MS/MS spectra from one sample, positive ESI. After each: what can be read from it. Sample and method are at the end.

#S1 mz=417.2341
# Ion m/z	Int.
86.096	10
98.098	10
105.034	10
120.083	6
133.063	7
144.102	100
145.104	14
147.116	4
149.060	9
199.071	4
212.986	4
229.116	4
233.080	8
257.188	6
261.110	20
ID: Low-mass fragments fit 98.098 C6H12N+, 86.096 C5H12N+. RT 70 s.

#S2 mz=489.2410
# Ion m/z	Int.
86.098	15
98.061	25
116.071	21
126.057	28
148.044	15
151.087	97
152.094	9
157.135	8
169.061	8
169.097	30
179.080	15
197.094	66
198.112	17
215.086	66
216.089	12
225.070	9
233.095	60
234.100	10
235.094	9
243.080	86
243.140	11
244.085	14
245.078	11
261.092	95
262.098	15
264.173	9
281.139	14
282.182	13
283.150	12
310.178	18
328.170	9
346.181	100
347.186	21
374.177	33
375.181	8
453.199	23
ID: Low-mass fragments fit 157.135 C8H17N2O+, 126.057 C6H8NO2+, 116.071 C5H10NO2+. RT 174 s.

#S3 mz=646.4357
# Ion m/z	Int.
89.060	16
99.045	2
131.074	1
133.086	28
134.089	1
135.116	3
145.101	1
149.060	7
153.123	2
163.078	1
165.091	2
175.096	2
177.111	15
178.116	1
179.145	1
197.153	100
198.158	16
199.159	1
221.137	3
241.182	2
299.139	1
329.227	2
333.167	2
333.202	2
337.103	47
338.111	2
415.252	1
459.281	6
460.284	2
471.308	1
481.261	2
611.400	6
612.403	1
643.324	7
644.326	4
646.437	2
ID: Best ion formula, uncertain: C30H64NO13+. RT 311 s.
Assigned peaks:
m/z 646.437 C30H64NO13+ precursor
m/z 611.400 C30H59O12+ (H2O + NH3 lost)
m/z 459.281 C20H43O11+
m/z 197.153 C12H21O2+
m/z 177.111 C8H17O4+
m/z 149.060 C9H9O2+
m/z 133.086 C6H13O3+
m/z 89.060 C4H9O2+

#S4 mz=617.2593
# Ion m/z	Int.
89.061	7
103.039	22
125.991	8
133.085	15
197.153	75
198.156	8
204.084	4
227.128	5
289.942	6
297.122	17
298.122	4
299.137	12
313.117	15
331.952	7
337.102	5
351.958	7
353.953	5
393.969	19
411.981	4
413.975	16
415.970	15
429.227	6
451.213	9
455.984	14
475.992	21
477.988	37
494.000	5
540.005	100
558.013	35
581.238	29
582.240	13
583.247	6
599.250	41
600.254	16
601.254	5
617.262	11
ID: Best ion formula, uncertain: C33H37N4O8+. Some main peaks are unassigned, so the spectrum may be mixed. RT 312 s.

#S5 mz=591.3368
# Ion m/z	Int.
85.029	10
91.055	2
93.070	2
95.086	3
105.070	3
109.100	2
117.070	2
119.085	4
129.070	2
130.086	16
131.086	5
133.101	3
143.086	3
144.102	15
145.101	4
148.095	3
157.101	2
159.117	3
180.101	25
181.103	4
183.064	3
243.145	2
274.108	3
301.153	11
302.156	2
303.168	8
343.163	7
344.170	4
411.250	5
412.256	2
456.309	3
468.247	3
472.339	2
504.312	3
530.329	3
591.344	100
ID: Low-mass fragments fit 91.055 C7H7+, 85.029 C4H5O2+. RT 323 s.

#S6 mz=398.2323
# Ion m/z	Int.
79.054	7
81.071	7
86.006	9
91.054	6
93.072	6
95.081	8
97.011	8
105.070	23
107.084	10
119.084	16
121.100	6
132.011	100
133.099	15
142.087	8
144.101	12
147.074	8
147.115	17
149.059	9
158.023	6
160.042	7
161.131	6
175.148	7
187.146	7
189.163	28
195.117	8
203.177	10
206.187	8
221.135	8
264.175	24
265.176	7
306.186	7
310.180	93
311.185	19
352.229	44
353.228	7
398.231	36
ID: Precursor loses CH2O2 to 352.229. Low-mass fragments fit 81.071 C6H9+. RT 345 s.

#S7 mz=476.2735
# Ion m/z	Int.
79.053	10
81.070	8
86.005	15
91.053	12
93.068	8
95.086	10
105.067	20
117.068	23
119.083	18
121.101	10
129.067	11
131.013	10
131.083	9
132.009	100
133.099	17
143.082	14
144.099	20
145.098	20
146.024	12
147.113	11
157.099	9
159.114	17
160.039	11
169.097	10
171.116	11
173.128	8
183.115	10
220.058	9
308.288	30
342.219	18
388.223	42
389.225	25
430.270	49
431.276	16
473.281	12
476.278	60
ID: A weak lead: LPE 16:0, C21H44NO7P, [M+Na]+. This scan alone may not settle the call. RT 393 s.
Assigned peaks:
m/z 476.278 C21H44NNaO7P+ precursor
m/z 430.270 C20H42NNaO5P+ (CH2O2 lost)
m/z 160.039 C9H6NO2+
m/z 95.086 C7H11+
m/z 81.070 C6H9+

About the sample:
Sample origin: Homo sapiens
Mass spectrometer: maXis
Study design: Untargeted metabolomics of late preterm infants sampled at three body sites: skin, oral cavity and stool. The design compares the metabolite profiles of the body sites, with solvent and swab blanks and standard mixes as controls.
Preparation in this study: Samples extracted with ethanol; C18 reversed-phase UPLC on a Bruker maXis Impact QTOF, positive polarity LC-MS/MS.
Material: feces
Clinical group: healthy late preterm infant
Method: C18 RP-UPLC maXis Impact positive mode
